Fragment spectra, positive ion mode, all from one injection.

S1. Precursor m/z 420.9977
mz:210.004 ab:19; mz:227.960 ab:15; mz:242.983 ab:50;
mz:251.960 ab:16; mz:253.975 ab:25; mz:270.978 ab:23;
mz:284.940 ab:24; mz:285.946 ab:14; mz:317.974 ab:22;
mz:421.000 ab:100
Reads as inorganic or metal-containing ion. Confidence 0.80. Eluted at 460 s.

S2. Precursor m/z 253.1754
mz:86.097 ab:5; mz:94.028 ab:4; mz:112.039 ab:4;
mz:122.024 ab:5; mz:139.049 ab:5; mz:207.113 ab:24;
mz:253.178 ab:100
Small ions: 86.097 C5H12N+. Eluted at 463 s.

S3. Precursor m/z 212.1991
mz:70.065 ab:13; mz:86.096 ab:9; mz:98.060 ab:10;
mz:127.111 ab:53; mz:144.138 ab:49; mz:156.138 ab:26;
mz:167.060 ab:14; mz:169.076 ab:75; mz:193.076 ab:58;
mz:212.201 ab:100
Composition C13H26NO+; not identified further. Eluted at 467 s.

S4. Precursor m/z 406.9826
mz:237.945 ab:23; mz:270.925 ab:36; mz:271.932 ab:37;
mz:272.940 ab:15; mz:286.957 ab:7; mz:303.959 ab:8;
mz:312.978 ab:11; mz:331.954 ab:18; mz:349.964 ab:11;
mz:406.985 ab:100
Reads as inorganic or metal-containing ion. Confidence 0.80. Eluted at 468 s.

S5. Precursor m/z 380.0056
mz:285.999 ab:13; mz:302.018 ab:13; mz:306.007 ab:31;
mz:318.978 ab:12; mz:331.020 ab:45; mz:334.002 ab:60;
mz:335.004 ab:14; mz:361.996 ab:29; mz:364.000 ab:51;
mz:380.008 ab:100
Losses from the precursor: H2O to 361.996, CH2O2 to 334.002, C2H2O3 to 306.007. Eluted at 476 s.

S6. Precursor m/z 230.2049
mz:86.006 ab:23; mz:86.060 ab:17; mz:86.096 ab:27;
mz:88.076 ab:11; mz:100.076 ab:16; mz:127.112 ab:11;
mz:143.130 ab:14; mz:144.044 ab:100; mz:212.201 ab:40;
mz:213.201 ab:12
No annotation. Eluted at 481 s.

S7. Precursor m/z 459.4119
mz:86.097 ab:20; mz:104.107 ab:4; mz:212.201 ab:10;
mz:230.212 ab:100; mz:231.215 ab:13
Ion C26H55N2O4+, likely [2M+H]+ of C13H27NO2; structure open. Likely class: Fatty Acyls. Another ion of the same compound would help confirm this. Confidence 0.84. Eluted at 491 s.
Peak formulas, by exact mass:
230.212 C13H28NO2+
212.201 C13H26NO+
104.107 C5H14NO+
86.097 C5H12N+

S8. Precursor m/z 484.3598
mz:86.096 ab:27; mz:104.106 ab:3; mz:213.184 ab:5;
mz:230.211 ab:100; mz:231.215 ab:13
Formula candidates: C27H50NO6+ (score 0.76, explains 84%). Assuming C27H50NO6+: assigned ions: 230.211 C13H28NO2+, 213.184 C13H25O2+, 86.096 C5H12N+. Eluted at 494 s.

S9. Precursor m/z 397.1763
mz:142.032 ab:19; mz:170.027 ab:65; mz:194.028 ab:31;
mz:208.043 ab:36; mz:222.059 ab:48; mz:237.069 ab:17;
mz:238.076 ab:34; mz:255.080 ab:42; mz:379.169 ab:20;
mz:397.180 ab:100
Ion formula probably C19H29N2O5S+. Confidence 0.55. Eluted at 506 s.
Peak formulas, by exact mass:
397.180 C19H29N2O5S+ (precursor)
379.169 C19H27N2O4S+ loss of H2O
255.080 C11H15N2O3S+
238.076 C11H14N2O2S+•
237.069 C11H13N2O2S+
222.059 C11H12NO2S+
208.043 C10H10NO2S+
194.028 C9H8NO2S+
170.027 C7H8NO2S+
142.032 C6H8NOS+

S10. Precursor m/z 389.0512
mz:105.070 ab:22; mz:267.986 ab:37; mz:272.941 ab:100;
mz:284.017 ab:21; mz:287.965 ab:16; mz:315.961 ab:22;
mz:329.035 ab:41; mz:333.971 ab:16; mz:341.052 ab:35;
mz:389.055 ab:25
Losses from the precursor: CH4S to 341.052. Small ions: 105.070 C8H9+. Eluted at 513 s.

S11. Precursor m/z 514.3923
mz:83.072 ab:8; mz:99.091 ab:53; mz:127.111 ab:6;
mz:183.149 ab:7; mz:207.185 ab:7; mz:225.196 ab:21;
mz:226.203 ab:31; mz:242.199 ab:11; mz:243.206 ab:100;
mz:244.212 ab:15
Small ions: 99.091 C5H11N2+. Formula candidates: C26H52N5O5+ (score 0.10, explains 96%). Eluted at 534 s.

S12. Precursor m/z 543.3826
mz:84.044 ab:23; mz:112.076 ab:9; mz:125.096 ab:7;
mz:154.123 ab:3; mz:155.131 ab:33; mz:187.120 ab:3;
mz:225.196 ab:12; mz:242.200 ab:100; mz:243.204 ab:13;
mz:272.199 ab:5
Ion formula probably C26H51N6O6+. Confidence 0.53. Eluted at 541 s.
Peak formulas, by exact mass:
225.196 C13H25N2O+
125.096 C8H13O+
112.076 C6H10NO+
84.044 C4H6NO+
Chance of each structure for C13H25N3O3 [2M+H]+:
CCCCCC=CC(=O)NCC(C(C)C)[N+]([O-])=NO (in silico), p=0.14
other, p=0.86

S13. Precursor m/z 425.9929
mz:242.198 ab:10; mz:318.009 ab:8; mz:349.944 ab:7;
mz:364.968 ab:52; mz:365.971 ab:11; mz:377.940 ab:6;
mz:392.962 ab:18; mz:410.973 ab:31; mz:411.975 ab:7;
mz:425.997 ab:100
Reads as inorganic or metal-containing ion. Confidence 0.80. Eluted at 541 s.

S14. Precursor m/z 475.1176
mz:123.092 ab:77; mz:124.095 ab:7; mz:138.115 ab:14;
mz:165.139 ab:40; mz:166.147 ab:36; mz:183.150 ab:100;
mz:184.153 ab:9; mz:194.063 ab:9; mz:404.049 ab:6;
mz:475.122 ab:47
Small ions: 165.139 C10H17N2+, 123.092 C7H11N2+. Eluted at 542 s.

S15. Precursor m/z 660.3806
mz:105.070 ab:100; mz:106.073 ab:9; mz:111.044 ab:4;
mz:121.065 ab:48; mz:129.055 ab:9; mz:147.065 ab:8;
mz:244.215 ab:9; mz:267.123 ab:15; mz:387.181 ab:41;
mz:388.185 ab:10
Small ions: 129.055 C6H9O3+, 105.070 C8H9+. Eluted at 547 s.

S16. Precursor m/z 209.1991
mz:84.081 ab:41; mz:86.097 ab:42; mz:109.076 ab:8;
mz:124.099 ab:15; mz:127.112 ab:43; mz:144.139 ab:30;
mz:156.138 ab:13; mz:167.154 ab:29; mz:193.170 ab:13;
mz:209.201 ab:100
Composition C13H25N2+; not identified further. Confidence 0.95. Eluted at 553 s.
Peak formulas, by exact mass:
209.201 C13H25N2+ (precursor)
193.170 C12H21N2+ loss of CH4
167.154 C10H19N2+ loss of C3H6
109.076 C6H9N2+
86.097 C5H12N+
84.081 C5H10N+
Chance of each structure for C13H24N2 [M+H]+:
CCCCCCCc1ncc(C(C)C)[nH]1 (in silico), p=0.13
other, p=0.87

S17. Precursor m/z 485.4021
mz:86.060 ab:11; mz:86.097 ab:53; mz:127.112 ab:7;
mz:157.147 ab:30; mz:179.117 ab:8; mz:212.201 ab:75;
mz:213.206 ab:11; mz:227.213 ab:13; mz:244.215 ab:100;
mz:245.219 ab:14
Small ions: 127.112 C8H15O+, 86.097 C5H12N+, 86.060 C4H8NO+. Formula candidates: C26H53N4O4+ (score 0.23, explains 81%). Eluted at 559 s.

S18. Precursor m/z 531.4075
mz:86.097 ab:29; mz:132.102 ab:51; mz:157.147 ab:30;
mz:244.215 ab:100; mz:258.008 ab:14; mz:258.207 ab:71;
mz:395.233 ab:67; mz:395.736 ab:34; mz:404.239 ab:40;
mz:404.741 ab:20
Small ions: 132.102 C6H14NO2+, 86.097 C5H12N+. Eluted at 572 s.

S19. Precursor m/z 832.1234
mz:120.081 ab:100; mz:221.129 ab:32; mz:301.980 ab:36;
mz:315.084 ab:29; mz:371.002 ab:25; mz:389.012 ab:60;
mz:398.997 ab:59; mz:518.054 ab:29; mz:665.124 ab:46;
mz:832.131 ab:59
Small ions: 120.081 C8H10N+. Eluted at 595 s.

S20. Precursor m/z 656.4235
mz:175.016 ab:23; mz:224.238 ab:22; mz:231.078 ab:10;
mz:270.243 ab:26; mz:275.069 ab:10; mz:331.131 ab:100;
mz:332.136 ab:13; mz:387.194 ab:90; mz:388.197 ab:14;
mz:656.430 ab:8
Formula candidates: C35H63NO8P+ (score 0.47, explains 91%). Eluted at 598 s.

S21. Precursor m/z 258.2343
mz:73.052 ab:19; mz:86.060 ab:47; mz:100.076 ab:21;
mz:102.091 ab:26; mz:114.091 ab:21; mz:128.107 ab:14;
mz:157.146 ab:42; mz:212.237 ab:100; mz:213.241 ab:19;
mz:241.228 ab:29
Unassigned. Eluted at 600 s.

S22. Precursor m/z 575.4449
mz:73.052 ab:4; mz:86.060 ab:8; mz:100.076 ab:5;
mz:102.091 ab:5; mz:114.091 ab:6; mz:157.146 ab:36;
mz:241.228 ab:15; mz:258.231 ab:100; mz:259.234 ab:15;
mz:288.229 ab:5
Ion formula probably C28H59N6O6+. Another ion of the same compound would help confirm this. Confidence 0.75. Eluted at 606 s.
Peak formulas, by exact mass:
288.229 C14H30N3O3+
241.228 C14H29N2O+
114.091 C6H12NO+
102.091 C5H12NO+
100.076 C5H10NO+
86.060 C4H8NO+

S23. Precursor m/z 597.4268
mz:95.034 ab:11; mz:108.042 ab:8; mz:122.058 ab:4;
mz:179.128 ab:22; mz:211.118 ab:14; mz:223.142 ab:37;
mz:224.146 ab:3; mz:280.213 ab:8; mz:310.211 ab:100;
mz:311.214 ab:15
Ion formula probably C28H58N6NaO6+. Another ion of the same compound would help confirm this. Confidence 0.81. Eluted at 606 s.
Peak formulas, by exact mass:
223.142 C10H20N2NaO2+
122.058 C5H9NNaO+
108.042 C4H7NNaO+

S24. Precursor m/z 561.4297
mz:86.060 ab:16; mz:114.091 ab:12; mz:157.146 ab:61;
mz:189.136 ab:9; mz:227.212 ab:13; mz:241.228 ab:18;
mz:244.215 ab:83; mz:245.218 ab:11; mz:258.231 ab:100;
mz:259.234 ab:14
Small ions: 86.060 C4H8NO+. Eluted at 606 s.

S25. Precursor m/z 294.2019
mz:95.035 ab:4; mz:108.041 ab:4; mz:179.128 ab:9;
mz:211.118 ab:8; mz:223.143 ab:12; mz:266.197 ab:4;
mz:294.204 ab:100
Ion C15H29NNaO3+, likely [M+Na]+ of C15H29NO3; structure open. Likely class: Fatty Acyls. Another ion of the same compound would help confirm this. Confidence 0.91. Eluted at 609 s.
Peak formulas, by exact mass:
294.204 C15H29NNaO3+ (precursor)
108.041 C4H7NNaO+

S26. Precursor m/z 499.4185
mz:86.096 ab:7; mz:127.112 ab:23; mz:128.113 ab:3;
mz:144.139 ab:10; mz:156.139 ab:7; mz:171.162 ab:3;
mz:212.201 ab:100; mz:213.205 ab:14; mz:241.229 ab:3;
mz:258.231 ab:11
Small ions: 156.139 C9H18NO+, 144.139 C8H18NO+, 86.096 C5H12N+. Formula candidates: C27H55N4O4+ (score 0.23, explains 80%). Eluted at 613 s.

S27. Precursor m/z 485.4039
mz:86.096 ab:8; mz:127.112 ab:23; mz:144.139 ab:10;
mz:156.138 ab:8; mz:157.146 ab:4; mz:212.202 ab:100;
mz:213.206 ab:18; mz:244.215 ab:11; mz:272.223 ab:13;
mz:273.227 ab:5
Small ions: 144.139 C8H18NO+, 127.112 C8H15O+, 86.096 C5H12N+. Formula candidates: C31H53N2O2+ (score 0.15, explains 79%). Eluted at 613 s.

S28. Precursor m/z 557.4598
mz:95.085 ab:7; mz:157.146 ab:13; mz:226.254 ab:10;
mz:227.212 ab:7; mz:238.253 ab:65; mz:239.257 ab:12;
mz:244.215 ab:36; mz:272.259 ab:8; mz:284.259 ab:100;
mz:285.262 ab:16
Small ions: 95.085 C7H11+. Eluted at 623 s.

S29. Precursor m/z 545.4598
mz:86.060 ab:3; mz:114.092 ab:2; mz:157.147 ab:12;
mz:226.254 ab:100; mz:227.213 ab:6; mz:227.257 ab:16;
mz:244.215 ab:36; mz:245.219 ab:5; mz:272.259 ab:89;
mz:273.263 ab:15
Formula candidates: C34H61N2O3+ (score 0.09, explains 71%). Eluted at 627 s.

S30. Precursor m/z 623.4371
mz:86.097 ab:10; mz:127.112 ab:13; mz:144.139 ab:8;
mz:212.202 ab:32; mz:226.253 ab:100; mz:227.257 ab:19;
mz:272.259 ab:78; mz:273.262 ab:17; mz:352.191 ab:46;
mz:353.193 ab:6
Small ions: 144.139 C8H18NO+, 86.097 C5H12N+. Formula candidates: C38H59N2O5+ (score 0.18, explains 75%). Eluted at 628 s.

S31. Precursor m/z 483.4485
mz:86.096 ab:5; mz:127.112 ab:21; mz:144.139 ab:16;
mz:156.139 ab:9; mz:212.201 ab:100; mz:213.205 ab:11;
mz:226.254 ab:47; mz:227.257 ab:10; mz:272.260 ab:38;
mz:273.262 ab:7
Ion formula probably C29H59N2O3+. Likely class: Carboxylic acids and derivatives. Confidence 0.65. Eluted at 628 s.
Peak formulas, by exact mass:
272.260 C16H34NO2+
226.254 C15H32N+
212.201 C13H26NO+
156.139 C9H18NO+
144.139 C8H18NO+
127.112 C8H15O+
86.096 C5H12N+

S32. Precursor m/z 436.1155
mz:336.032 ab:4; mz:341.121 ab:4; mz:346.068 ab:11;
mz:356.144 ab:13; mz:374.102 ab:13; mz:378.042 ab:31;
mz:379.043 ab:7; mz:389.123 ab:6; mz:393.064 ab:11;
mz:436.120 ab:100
Formula candidates: C24H19FNO6+ (score 0.20, explains 86%); C15H22N3O12+ (score 0.16, explains 79%). Eluted at 632 s.

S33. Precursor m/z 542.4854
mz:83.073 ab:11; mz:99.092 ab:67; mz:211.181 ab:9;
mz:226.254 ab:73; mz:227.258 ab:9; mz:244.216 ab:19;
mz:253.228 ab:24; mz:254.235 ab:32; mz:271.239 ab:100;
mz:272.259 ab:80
Small ions: 99.092 C5H11N2+. Eluted at 638 s.

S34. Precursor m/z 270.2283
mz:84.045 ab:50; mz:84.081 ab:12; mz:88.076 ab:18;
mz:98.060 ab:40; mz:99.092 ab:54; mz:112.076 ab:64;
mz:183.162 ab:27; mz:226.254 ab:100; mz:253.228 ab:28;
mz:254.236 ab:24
Small ions: 99.092 C5H11N2+. Eluted at 650 s.

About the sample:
Organism: Burkholderia
Instrument: impact
Extract: ethyl acetate
Genotype: hmgA variant
Time: 48 h
Medium: LB
Strain: Burkholderia cenocepacia J2315 hmgA variant
Title: Burkholderia trimethoprim LB
Keywords: Burkholderia, Trimethoprim
